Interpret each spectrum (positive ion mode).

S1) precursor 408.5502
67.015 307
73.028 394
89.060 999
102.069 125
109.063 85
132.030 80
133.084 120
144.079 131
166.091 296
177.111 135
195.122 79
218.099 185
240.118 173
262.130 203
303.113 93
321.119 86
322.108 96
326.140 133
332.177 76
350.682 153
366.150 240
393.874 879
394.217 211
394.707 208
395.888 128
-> No confident match or formula. tR 692 s.

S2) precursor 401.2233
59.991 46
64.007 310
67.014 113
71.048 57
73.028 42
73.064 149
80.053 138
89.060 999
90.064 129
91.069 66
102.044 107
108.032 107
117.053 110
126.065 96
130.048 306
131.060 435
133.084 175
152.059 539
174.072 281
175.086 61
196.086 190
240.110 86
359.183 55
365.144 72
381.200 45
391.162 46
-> No confident match or formula. tR 693 s.

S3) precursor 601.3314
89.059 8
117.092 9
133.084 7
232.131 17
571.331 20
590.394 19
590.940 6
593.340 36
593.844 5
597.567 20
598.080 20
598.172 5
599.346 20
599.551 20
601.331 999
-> Unassigned. tR 693 s.

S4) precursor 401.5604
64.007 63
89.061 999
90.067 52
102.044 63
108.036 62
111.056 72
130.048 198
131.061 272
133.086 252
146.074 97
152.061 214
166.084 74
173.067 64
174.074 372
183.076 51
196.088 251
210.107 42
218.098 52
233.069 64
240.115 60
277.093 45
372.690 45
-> Unassigned. tR 694 s.

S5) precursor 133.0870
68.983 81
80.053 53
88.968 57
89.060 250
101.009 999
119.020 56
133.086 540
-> Tentative composition C6H13O3+. A better scan would help confirm this. tR 697 s.

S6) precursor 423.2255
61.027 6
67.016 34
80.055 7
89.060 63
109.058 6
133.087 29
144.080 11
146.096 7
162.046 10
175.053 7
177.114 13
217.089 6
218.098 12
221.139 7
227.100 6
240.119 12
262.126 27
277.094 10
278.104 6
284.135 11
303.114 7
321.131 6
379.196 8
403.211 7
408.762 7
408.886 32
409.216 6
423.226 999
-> Unassigned. tR 698 s.

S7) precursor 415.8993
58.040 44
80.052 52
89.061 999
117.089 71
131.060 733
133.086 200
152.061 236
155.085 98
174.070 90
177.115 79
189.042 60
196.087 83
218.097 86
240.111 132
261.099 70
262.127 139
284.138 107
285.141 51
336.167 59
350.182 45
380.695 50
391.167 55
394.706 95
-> No annotation. tR 699 s.

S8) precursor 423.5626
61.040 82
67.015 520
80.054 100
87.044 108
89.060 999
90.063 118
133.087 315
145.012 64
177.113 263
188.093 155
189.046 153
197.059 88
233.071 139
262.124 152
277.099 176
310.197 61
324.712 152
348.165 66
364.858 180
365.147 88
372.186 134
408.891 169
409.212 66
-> No annotation. tR 699 s.

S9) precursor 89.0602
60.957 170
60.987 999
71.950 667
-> Tentative composition C4H9O2+. Some main peaks are unassigned, so the spectrum may be mixed. tR 700 s.

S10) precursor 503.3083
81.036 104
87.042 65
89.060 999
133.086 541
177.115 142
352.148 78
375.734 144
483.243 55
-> [M+H]+ of C22H46O12, probably undecaethylene glycol, OCCOCCOCCOCCOCCOCCOCCOCCOCCOCCOCCO. Likely class: Organooxygen compounds. A better scan would help confirm this. Confidence 0.76. tR 701 s.
Candidates for C22H46O12 [M+H]+, with the chance of each: 76% undecaethylene glycol, OCCOCCOCCOCCOCCOCCOCCOCCOCCOCCOCCO | 24% other
Peak assignments: 133.086 C6H13O3+ | 89.060 C4H9O2+

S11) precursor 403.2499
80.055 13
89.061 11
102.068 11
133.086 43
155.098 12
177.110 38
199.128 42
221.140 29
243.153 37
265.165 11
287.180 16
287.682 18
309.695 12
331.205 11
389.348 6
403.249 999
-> Tentative composition C24H35O5+. The call may need more than this one scan. tR 704 s.

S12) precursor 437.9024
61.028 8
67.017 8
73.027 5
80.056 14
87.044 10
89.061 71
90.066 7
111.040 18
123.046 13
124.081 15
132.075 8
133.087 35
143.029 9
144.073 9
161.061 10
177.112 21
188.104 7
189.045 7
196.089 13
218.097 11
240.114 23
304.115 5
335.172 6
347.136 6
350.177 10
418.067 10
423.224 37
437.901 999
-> Unknown. tR 704 s.

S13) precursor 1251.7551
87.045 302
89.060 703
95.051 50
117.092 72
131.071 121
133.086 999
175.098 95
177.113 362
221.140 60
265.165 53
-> Tentative composition C56H115O29+. Confidence 0.76. tR 704 s.
Peak assignments: 265.165 C12H25O6+ | 177.113 C8H17O4+ | 175.098 C8H15O4+ | 133.086 C6H13O3+ | 131.071 C6H11O3+ | 89.060 C4H9O2+ | 87.045 C4H7O2+

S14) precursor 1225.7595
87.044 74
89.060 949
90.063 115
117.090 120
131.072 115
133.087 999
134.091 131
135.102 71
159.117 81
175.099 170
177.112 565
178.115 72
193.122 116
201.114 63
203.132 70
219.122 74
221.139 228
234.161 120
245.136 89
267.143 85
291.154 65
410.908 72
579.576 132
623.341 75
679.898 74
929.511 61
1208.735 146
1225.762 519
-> Precursor loses NH3 to 1208.735. tR 705 s.

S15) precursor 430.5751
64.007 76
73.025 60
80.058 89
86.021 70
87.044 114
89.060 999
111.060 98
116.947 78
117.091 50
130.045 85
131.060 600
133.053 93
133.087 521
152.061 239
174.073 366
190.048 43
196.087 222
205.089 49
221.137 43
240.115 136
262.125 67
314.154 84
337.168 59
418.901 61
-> Unassigned. tR 705 s.

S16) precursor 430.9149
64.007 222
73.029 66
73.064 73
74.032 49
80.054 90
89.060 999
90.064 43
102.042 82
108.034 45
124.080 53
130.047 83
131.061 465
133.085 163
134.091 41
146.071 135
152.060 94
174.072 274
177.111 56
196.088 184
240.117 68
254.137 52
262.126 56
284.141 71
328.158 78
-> Unknown. tR 705 s.

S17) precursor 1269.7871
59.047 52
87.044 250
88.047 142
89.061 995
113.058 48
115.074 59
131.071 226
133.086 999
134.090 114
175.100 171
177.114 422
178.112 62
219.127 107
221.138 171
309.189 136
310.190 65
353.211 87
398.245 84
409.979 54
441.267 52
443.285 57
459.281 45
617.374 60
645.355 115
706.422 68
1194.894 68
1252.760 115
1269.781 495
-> Tentative composition C56H118NO29+. The selected precursor is its M+1 isotope peak. Confidence 0.72. tR 705 s.

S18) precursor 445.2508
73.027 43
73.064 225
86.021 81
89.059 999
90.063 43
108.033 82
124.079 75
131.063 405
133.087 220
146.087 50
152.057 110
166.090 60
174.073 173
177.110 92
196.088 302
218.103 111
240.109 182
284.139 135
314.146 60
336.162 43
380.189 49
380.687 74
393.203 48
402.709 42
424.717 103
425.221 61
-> No annotation. tR 710 s.

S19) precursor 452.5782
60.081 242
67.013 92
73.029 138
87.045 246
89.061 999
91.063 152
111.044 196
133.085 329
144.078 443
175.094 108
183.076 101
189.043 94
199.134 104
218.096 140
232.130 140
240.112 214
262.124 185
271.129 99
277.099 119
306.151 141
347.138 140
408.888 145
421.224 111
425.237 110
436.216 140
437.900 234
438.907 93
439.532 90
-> No annotation. tR 710 s.

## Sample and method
Organism or sample type: Mus musculus
Acquired on: 6545 Q-TOF LC/MS
Study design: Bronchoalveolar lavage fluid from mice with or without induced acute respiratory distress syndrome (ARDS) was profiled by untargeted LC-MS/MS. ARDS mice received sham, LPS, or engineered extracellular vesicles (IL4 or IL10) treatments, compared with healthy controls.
This injection: health: ARDS; extract: chloroform-methanol-water (1:3:1); material: bronchoalveolar lavage fluid; treatment: ARDS, LPS; latitude and longitude as deposited: 40.00 N, 83.02 W
Study: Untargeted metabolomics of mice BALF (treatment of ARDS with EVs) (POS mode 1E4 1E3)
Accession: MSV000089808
